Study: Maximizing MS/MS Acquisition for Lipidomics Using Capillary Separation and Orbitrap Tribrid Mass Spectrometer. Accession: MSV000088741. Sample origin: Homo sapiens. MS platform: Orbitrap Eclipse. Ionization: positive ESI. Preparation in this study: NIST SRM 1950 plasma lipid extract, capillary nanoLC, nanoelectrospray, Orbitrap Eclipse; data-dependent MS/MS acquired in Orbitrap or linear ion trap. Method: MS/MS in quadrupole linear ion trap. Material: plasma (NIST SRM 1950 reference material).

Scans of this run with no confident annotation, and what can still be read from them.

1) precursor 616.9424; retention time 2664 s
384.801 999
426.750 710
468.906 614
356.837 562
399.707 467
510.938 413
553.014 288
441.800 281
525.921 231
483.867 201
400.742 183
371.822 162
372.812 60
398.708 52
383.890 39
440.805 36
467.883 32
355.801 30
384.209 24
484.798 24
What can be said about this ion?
Reads as inorganic or metal-containing ion.

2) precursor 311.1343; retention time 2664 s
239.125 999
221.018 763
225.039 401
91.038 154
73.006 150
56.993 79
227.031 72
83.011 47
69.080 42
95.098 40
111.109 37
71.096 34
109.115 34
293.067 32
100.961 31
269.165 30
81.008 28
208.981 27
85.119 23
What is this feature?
Reads as siloxane background ion. This scan alone may not settle the call.

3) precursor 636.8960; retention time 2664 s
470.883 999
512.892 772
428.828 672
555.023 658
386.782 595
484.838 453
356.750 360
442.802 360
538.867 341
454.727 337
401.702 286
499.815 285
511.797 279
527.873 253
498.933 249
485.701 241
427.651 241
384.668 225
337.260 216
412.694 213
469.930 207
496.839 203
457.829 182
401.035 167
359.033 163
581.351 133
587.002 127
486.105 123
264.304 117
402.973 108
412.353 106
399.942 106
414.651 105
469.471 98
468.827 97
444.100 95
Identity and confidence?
Reads as inorganic or metal-containing ion.

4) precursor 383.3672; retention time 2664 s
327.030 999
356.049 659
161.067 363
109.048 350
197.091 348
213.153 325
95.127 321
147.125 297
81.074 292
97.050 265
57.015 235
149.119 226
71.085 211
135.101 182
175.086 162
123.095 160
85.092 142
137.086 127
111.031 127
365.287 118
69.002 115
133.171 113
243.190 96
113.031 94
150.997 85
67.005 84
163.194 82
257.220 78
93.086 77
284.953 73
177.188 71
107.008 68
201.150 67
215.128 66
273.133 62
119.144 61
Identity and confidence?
No confident match or formula.

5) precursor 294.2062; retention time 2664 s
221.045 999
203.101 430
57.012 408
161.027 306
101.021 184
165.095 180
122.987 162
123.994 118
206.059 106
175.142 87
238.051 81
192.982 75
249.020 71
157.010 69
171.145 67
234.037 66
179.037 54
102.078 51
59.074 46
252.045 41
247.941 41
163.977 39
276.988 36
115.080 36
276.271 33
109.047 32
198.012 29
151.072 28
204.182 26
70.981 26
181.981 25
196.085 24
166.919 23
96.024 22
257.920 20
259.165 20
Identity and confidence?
Ion formula probably C17H28NO3+. Much of the strong signal is not assigned to this ion.

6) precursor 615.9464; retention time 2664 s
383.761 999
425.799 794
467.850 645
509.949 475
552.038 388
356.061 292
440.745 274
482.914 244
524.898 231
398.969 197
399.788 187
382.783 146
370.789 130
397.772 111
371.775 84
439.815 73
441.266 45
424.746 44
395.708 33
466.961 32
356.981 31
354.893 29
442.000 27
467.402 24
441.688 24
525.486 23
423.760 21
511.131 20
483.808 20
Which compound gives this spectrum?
Reads as inorganic or metal-containing ion.

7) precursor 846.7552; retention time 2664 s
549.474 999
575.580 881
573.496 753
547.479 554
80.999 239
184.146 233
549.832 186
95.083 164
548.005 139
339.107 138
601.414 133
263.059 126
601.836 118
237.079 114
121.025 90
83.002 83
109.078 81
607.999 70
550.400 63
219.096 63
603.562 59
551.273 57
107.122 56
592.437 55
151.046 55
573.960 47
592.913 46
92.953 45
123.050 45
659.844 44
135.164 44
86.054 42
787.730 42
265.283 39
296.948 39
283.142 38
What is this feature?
Ion formula probably C53H100NO6+. Likely class: Glycerolipids.

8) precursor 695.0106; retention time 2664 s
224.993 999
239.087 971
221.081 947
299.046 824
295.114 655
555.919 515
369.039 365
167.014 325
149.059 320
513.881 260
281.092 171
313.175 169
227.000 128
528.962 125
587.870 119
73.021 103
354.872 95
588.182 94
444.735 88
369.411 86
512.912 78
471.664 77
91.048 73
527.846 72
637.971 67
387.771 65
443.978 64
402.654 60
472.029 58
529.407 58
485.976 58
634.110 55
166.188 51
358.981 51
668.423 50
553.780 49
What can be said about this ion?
Reads as inorganic or metal-containing ion. This scan alone may not settle the call.

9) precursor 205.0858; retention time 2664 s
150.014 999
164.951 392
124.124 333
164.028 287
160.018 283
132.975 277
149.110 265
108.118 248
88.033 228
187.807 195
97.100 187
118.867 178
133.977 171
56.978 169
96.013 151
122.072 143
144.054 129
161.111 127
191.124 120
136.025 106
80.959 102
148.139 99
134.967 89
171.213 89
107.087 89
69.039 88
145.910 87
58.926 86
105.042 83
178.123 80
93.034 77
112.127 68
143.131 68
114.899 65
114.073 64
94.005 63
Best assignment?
Ion formula probably C12H13O3+. Much of the strong signal is not assigned to this ion.

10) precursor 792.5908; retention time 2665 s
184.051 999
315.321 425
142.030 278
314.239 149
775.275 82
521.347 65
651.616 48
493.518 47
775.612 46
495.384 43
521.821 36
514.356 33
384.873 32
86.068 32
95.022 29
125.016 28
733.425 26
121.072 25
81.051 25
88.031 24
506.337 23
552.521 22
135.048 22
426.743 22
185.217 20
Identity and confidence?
A weak lead: PC 38:4, C46H84NO8P, [M+H-H2O]+.

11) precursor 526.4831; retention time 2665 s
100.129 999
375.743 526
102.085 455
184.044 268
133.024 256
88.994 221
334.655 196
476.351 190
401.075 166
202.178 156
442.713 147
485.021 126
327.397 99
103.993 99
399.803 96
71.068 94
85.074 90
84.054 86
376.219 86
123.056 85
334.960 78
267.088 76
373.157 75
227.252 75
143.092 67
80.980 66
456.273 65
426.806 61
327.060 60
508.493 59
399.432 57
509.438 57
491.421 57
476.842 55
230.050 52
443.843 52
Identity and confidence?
Ion formula probably C32H64NO4+. This scan alone may not settle the call. Much of the strong signal is not assigned to this ion.

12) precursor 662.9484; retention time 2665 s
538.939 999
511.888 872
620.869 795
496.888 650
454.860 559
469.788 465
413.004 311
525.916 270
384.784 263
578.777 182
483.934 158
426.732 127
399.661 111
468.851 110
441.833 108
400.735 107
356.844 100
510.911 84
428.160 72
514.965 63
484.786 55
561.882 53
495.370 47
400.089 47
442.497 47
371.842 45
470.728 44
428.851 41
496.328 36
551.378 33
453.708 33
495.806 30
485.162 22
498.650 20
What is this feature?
Reads as inorganic or metal-containing ion.

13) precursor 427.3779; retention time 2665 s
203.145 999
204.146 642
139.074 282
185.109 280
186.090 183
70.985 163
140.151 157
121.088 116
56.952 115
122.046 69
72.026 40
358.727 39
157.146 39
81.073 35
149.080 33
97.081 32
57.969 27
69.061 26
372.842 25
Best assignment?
Composition C26H51O4+; not identified further. This scan alone may not settle the call. Much of the strong signal is not assigned to this ion.

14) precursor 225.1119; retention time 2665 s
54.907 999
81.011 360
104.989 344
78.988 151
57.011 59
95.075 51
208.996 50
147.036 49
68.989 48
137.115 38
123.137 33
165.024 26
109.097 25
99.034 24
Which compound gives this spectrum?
Composition C12H17O4+; not identified further. This scan alone may not settle the call.

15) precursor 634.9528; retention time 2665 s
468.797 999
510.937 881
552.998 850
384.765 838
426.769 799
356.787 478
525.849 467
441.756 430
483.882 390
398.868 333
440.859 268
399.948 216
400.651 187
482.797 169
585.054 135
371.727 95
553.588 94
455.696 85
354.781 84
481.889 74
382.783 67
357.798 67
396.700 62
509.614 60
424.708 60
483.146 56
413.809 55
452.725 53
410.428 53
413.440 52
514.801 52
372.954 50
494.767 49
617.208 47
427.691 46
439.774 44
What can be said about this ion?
Reads as inorganic or metal-containing ion.

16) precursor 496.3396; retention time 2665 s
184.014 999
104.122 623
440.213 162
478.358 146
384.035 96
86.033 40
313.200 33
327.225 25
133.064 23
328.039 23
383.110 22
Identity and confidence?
Composition C24H51NO7P+; not identified further. This scan alone may not settle the call.
